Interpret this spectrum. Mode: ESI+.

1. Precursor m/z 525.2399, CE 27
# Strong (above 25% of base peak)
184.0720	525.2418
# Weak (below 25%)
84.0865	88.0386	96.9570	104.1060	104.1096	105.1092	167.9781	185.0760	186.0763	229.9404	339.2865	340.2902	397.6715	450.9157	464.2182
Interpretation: Small ions: 104.1060 C5H14NO+, 88.0386 C3H6NO2+. Commonly read as 104.1060 (choline), though other structures fit. No formula scored well. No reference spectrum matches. The spectrum may be mixed. RT 247 s.

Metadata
Species: Helicoverpa armigera
MS platform: Thermo Fusion Tribrid Orbitrap
Treatment: artificial diet (control)
Method: positive mode
Time: early response (0.5-6 h)
Medium: artificial diet
Material: whole larvae
Sample metadata: sample source: Early
Study: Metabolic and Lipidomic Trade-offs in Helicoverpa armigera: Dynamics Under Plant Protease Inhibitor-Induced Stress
